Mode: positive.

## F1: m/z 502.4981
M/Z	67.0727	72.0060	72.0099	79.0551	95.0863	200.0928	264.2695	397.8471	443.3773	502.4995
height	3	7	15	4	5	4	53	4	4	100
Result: Tentative composition C34H64NO+. Retention 1367 s.
Possible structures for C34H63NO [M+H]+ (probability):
N-[(Z)-hexadec-9-enyl]octadeca-9,12-dienamide, CCCCCC=CCC=CCCCCCCCC(=O)NCCCCCCCCC=CCCCCCC: 12%
not listed: 88%
Annotated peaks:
79.0551: C6H7+
95.0863: C7H11+
264.2695: C18H34N+
502.4995: C34H64NO+ precursor

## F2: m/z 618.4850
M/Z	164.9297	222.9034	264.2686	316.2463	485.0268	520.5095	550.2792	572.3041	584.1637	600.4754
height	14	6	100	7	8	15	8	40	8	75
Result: Likely the lipid CerP 34:1;O2 (C34H68NO6P, [M+H]+). This scan alone may not settle the call. Retention 1369 s.
Annotated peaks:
264.2686: C18H34N+
520.5095: C34H66NO2+ (H3PO4 lost)
600.4754: C34H67NO5P+ (H2O lost)

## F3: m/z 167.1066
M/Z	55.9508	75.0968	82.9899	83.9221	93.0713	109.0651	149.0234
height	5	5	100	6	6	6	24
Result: Tentative composition C10H15O2+. This scan alone may not settle the call. Some main peaks are unassigned, so the spectrum may be mixed. Retention 1369 s.

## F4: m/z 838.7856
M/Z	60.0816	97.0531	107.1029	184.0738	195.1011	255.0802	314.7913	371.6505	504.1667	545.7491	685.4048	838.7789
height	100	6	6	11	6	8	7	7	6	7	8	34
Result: Tentative composition C52H104NO6+. Retention 1371 s.
Annotated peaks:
60.0816: C3H10N+

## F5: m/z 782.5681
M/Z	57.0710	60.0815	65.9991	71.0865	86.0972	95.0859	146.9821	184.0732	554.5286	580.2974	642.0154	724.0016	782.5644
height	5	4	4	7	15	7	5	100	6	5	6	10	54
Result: Fragments with one fitting formula: 95.0859 C7H11+, 86.0972 C5H12N+, 71.0865 C5H11+. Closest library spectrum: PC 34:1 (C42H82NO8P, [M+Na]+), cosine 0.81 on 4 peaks; too weak to name it. Retention 1380 s.

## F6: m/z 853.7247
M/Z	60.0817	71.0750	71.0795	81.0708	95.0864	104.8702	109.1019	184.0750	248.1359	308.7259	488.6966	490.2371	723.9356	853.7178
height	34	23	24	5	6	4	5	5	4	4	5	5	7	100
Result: Fragments with one fitting formula: 109.1019 C8H13+, 95.0864 C7H11+, 81.0708 C6H9+. Retention 1380 s.

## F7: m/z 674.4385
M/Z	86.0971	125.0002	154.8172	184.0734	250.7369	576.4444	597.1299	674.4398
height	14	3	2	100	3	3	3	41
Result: Tentative composition C35H65NO9P+. Class: Glycerophospholipids. Retention 1381 s.
Annotated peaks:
86.0971: C5H12N+
674.4398: C35H65NO9P+ precursor

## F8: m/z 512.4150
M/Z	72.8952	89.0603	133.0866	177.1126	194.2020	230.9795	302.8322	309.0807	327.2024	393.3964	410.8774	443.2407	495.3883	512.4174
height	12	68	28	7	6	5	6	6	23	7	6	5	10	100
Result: Tentative composition C26H58NO8+. This scan alone may not settle the call. Retention 1383 s.
Possible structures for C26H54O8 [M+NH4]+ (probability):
Dodecylheptaglycol, CCCCCCCCCCCCOCCOCCOCCOCCOCCOCCOCCO: 11%
CCCCCCCCCCC(C)OCCOCCOCCOCCOCCOCCOCCO (in silico): 3%
not listed: 86%
Annotated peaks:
89.0603: C4H9O2+
133.0866: C6H13O3+
177.1126: C8H17O4+
327.2024: C14H31O8+
512.4174: C26H58NO8+ precursor

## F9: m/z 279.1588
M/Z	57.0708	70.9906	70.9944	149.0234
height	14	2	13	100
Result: Tentatively Dibutyl phthalate, CCCCOC(=O)c1ccccc1C(=O)OCCCC or a related isomer (C16H22O4, [M+H]+). Class: Benzene and substituted derivatives. Retention 1388 s.
Possible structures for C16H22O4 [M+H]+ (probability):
Dibutyl phthalate, CCCCOC(=O)c1ccccc1C(=O)OCCCC: 41%
Butyl isobutyl phthalate, CCCCOC(=O)c1ccccc1C(=O)OCC(C)C: 9%
Diisobutyl phthalate, CC(C)COC(=O)c1ccccc1C(=O)OCC(C)C: 8%
Octyl hydrogen phthalate, CCCCCCCCOC(=O)c1ccccc1C(=O)O: 7%
not listed: 35%
Annotated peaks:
57.0708: C4H9+
149.0234: C8H5O3+

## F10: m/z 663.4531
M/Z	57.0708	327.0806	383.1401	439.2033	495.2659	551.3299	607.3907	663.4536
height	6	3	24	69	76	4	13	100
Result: Composition C42H64O4P+; not identified further. Retention 1389 s.

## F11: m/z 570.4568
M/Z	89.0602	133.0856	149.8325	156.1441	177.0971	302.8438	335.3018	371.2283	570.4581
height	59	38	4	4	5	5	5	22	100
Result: Likely formula C29H60O9 ([M+NH4]+, ion C29H64NO9+). This scan alone may not settle the call. Retention 1391 s.
Possible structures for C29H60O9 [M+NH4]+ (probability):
CCCCCCCCCCCC(C)OCCOCCOCCOCCOCCOCCOCCOCCO: 19%
CCCCCCCCCCCCCOCCOCCOCCOCCOCCOCCOCCOCCO: 5%
not listed: 76%
Annotated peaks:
89.0602: C4H9O2+
133.0856: C6H13O3+
371.2283: C16H35O9+
570.4581: C29H64NO9+ precursor

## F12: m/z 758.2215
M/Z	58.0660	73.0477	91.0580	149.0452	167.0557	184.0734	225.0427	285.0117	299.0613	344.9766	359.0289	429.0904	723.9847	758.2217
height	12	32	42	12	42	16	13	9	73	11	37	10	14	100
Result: Fragments with one fitting formula: 149.0452 C5H9O5+, 58.0660 C3H8N+. Retention 1394 s.

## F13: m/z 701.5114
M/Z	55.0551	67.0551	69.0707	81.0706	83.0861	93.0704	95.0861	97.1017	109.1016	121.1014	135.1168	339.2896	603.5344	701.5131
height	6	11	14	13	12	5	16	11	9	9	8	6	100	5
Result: Composition C39H74O8P+; not identified further. Retention 1397 s.

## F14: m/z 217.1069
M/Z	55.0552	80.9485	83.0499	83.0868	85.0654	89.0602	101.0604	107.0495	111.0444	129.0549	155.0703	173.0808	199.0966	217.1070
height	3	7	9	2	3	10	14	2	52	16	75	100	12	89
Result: Tentatively Lactone G (AA-DEG), O=C1CCCCC(=O)OCCOCCO1 (C10H16O5, [M+H]+). Retention 1399 s.
Possible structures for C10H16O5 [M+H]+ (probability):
Lactone G (AA-DEG), O=C1CCCCC(=O)OCCOCCO1: 62%
not listed: 38%
Annotated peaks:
83.0499: C5H7O+
89.0602: C4H9O2+
101.0604: C5H9O2+
111.0444: C6H7O2+
129.0549: C6H9O3+ (C4H8O2 lost)
155.0703: C8H11O3+ (C2H6O2 lost)
173.0808: C8H13O4+ (C2H4O lost)
199.0966: C10H15O4+ (H2O lost)
217.1070: C10H17O5+ precursor

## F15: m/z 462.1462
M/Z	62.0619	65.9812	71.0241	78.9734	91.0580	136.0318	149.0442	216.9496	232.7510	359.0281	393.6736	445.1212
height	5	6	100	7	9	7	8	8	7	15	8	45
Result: Losses from the precursor: NH3 to 445.1212. Fragments with one fitting formula: 71.0241 C2H3N2O+. Retention 1400 s.

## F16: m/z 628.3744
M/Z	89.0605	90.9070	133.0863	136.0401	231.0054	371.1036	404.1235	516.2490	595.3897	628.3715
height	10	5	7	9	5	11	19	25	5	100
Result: Fragments with one fitting formula: 133.0863 C6H13O3+, 89.0605 C4H9O2+. Retention 1402 s.

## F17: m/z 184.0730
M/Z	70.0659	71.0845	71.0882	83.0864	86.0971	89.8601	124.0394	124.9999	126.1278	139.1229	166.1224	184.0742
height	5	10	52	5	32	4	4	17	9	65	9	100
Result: Tentative composition C5H15NO4P+. The call may need more than this one scan. Retention 1407 s.

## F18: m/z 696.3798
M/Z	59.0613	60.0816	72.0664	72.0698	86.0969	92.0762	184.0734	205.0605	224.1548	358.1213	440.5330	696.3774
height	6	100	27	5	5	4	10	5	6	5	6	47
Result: Fragments with one fitting formula: 86.0969 C5H12N+, 60.0816 C3H10N+, 59.0613 C2H7N2+. Retention 1407 s.

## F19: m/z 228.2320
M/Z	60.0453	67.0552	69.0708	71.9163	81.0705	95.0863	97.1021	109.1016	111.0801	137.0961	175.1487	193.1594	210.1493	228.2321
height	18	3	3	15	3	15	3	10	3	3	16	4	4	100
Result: Tentative composition C14H30NO+. Retention 1408 s.
Annotated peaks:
60.0453: C2H6NO+
67.0552: C5H7+
69.0708: C5H9+
81.0705: C6H9+
95.0863: C7H11+
97.1021: C7H13+
109.1016: C8H13+
111.0801: C7H11O+
228.2321: C14H30NO+ precursor

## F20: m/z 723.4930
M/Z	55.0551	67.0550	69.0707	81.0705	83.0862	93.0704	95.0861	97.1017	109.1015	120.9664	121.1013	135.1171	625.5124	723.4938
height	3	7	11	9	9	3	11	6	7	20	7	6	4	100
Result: Tentative composition C39H73NaO8P+. Class: Glycerophospholipids. Retention 1409 s.
Annotated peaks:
55.0551: C4H7+
67.0550: C5H7+
69.0707: C5H9+
81.0705: C6H9+
83.0862: C6H11+
93.0704: C7H9+
95.0861: C7H11+
97.1017: C7H13+
109.1015: C8H13+
121.1013: C9H13+
135.1171: C10H15+
723.4938: C39H73NaO8P+ precursor

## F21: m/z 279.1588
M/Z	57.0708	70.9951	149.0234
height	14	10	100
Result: Tentative composition C16H23O4+. Retention 1410 s.
Annotated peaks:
57.0708: C4H9+
149.0234: C8H5O3+

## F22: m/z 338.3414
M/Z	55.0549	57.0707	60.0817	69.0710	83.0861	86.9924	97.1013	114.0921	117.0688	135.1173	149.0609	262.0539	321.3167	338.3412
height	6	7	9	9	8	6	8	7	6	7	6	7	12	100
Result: Likely the lipid FA 22:1 amide (C22H43NO, [M+H]+). Retention 1411 s.
Annotated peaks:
55.0549: C4H7+
57.0707: C4H9+
60.0817: C3H10N+
69.0710: C5H9+
83.0861: C6H11+
97.1013: C7H13+
114.0921: C6H12NO+
135.1173: C10H15+
321.3167: C22H41O+ (NH3 lost)
338.3412: C22H44NO+ precursor

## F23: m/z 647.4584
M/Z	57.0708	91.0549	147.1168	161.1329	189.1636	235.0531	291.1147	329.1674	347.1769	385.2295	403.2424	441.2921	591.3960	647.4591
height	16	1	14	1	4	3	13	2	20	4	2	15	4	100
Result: Composition C42H64O3P+; not identified further. Class: Benzene and substituted derivatives. Retention 1411 s.
Annotated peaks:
57.0708: C4H9+
91.0549: C7H7+
147.1168: C11H15+
189.1636: C14H21+
235.0531: C12H12O3P+
291.1147: C16H20O3P+
403.2424: C24H36O3P+
647.4591: C42H64O3P+ precursor

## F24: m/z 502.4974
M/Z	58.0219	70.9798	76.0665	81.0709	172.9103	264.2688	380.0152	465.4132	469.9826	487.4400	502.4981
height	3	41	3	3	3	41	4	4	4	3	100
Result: Tentative composition C34H64NO+. Retention 1414 s.
Annotated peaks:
81.0709: C6H9+
264.2688: C18H34N+
502.4981: C34H64NO+ precursor

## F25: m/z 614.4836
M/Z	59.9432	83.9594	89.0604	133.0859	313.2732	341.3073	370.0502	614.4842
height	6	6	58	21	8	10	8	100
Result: Likely formula C31H64O10 ([M+NH4]+, ion C31H68NO10+). Class: Organooxygen compounds. Retention 1415 s.
Possible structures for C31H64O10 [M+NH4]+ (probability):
CCCCCCCCCCCCCOCCOCCOCCOCCOCCOCCOCCOCCOCCO: 27%
not listed: 73%
Annotated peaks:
89.0604: C4H9O2+
133.0859: C6H13O3+
614.4842: C31H68NO10+ precursor

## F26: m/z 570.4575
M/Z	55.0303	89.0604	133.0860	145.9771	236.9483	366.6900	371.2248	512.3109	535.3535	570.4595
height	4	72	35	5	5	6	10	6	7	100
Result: Likely formula C29H60O9 ([M+NH4]+, ion C29H64NO9+). This scan alone may not settle the call. Retention 1418 s.
Possible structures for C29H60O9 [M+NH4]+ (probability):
CCCCCCCCCCCC(C)OCCOCCOCCOCCOCCOCCOCCOCCO: 19%
CCCCCCCCCCCCCOCCOCCOCCOCCOCCOCCOCCOCCO: 5%
not listed: 76%
Annotated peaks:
89.0604: C4H9O2+
133.0860: C6H13O3+
570.4595: C29H64NO9+ precursor

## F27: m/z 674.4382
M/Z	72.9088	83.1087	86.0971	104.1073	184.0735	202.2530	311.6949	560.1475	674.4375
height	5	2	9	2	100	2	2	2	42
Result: Likely the lipid PS 29:1 (C35H66NO10P, [M+H-H2O]+). Retention 1420 s.
Annotated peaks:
86.0971: C5H12N+
674.4375: C35H65NO9P+ precursor

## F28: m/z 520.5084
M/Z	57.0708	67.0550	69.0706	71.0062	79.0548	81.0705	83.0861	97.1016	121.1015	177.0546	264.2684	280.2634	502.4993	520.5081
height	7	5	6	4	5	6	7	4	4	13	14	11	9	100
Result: Composition C34H66NO2+; not identified further. Retention 1421 s.
Annotated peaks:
57.0708: C4H9+
67.0550: C5H7+
69.0706: C5H9+
79.0548: C6H7+
81.0705: C6H9+
83.0861: C6H11+
97.1016: C7H13+
121.1015: C9H13+
502.4993: C34H64NO+ (H2O lost)
520.5081: C34H66NO2+ precursor

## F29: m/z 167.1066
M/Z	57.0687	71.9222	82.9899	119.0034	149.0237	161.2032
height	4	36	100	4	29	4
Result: Likely formula C10H14O2 ([M+H]+, ion C10H15O2+). Some main peaks are unassigned, so the spectrum may be mixed. Retention 1421 s.

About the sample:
Acquired on: Q Exactive
Preparation in this study: Mouse whole brain chloroform lipid extract diluted 3x; reverse phase LC, Q Exactive, positive electrospray, MS/MS with inclusion list at several collision energies.
Study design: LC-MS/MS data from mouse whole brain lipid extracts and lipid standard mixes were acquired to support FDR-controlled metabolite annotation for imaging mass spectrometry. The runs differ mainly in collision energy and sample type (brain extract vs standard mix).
Sample metadata: method: reverse phase LC, Q Exactive, positive mode; run type: standard; material: lipid standard mix
Title: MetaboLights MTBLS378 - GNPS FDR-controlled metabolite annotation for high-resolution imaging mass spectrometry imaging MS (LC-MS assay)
Tags: GNPS Metabolomics MetaboLights
